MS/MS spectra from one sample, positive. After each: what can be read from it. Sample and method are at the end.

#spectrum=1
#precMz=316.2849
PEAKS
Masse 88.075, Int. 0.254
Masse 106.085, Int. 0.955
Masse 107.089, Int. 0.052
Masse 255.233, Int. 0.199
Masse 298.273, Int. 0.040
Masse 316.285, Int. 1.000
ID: C18H38NO3+; most likely C18H37NO3 as [M+H]+. No structure assigned. A better scan would help confirm this. Confidence 0.87. tR 345 s.
Chance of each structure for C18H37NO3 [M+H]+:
  N,N-bis(2-hydroxyethyl)tetradecanamide, CCCCCCCCCCCCCC(=O)N(CCO)CCO 0.39
  none of these 0.61
Peaks:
  316.285: precursor
  298.273: C18H36NO2+ (H2O lost)
  106.085: C4H12NO2+
  88.075: C4H10NO+

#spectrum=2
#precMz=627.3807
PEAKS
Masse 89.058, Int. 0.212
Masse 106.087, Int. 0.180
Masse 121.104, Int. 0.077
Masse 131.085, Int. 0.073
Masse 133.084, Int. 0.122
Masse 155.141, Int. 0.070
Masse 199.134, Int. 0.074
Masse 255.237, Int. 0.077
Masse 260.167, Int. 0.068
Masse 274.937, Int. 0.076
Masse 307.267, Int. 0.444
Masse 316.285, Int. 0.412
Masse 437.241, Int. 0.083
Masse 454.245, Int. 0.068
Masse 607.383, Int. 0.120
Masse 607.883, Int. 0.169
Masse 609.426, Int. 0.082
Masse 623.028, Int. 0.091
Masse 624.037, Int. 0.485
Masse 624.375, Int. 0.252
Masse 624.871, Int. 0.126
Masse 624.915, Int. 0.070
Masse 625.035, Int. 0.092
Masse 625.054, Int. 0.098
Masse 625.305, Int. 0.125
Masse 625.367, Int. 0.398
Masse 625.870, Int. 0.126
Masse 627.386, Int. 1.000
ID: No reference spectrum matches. Formula: undetermined. Fragments with one fitting formula: 131.085 C10H11+, 106.087 C4H12NO2+. tR 346 s.

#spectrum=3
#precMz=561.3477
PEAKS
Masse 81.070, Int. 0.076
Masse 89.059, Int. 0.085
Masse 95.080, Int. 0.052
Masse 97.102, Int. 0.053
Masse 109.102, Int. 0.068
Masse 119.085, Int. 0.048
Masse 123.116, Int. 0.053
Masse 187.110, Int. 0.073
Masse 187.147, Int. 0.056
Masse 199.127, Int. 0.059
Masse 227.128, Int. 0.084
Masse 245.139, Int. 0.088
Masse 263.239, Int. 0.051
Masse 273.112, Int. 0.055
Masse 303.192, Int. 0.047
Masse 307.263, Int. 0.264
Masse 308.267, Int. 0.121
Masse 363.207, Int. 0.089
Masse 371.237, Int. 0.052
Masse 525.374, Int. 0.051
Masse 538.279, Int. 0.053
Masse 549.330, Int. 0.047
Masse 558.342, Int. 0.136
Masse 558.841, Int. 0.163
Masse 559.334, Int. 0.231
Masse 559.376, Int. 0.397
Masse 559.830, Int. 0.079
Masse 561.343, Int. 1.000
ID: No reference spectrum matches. Formula: undetermined. Fragments with one fitting formula: 123.116 C9H15+, 119.085 C9H11+, 89.059 C4H9O2+, 81.070 C6H9+. Often a marker: 89.059 (polyethylene glycol unit); isomers are possible. tR 347 s.

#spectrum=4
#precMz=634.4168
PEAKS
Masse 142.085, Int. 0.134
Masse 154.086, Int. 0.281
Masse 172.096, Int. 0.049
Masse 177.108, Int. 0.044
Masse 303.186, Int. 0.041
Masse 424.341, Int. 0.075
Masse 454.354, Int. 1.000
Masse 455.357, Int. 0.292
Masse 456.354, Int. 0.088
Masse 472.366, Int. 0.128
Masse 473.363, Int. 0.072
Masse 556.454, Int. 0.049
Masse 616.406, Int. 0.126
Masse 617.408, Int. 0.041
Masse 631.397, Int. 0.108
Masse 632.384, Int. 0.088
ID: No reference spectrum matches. Formula: undetermined. Neutral losses: H2O to 616.406, C6H12O6 to 454.354. Fragments with one fitting formula: 154.086 C8H12NO2+. tR 351 s.

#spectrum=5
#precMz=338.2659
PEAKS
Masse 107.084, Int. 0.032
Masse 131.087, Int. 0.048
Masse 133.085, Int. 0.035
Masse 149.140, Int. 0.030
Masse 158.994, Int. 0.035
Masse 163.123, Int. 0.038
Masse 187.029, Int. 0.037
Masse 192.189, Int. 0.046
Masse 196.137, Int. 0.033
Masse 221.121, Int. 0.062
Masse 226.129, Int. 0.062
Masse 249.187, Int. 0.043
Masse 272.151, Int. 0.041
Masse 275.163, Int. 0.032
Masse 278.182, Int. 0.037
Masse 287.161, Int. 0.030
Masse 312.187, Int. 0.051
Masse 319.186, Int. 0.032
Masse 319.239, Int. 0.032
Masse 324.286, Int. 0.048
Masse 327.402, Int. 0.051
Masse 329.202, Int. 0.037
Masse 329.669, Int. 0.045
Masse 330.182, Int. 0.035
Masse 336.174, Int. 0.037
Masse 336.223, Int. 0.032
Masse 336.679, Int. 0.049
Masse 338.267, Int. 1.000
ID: Ion formula C18H37NNaO3+; adduct and structure open. This ion alone may not settle the call. tR 345 s.

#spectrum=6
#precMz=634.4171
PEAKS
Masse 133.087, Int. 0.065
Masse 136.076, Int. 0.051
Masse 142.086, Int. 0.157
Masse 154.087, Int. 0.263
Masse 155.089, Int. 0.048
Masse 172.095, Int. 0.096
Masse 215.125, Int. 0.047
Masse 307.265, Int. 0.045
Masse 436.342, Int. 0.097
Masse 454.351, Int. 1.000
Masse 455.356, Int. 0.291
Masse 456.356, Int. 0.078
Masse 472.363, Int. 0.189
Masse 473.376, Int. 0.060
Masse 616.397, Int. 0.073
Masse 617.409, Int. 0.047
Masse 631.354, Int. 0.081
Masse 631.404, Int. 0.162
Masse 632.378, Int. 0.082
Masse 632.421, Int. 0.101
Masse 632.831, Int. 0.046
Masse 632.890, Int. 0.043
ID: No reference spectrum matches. Formula: undetermined. Neutral losses: C6H10O5 to 472.363, C6H12O6 to 454.351. Fragments with one fitting formula: 154.087 C8H12NO2+, 142.086 C7H12NO2+, 136.076 C8H10NO+. tR 350 s.

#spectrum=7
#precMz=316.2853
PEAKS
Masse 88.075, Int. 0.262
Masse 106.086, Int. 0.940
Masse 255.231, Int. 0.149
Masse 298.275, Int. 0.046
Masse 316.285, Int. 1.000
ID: [M+H]+ of C18H37NO3; probably N,N-bis(2-hydroxyethyl)tetradecanamide, CCCCCCCCCCCCCC(=O)N(CCO)CCO or a near isomer. Class: Fatty Acyls. Confidence 0.73. tR 347 s.
Chance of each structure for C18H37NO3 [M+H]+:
  N,N-bis(2-hydroxyethyl)tetradecanamide, CCCCCCCCCCCCCC(=O)N(CCO)CCO 0.73
  none of these 0.27
Peaks:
  316.285: precursor
  255.231: C16H31O2+ (C2H7NO lost)
  106.086: C4H12NO2+
  88.075: C4H10NO+

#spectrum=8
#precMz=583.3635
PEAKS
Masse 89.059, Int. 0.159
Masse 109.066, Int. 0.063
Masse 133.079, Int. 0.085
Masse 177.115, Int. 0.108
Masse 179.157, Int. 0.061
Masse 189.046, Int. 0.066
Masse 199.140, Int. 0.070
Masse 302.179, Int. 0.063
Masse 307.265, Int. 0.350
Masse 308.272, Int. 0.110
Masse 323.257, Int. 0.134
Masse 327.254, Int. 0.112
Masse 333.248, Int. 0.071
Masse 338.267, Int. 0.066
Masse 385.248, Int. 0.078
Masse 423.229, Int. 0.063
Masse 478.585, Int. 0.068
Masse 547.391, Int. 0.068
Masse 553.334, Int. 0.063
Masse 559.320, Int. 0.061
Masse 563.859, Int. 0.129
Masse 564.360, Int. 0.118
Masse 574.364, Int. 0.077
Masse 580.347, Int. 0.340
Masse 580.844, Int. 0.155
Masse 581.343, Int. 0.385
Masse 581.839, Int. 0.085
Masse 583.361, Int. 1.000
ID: Ion formula probably C33H52NaO7+. A better scan would help confirm this. tR 346 s.
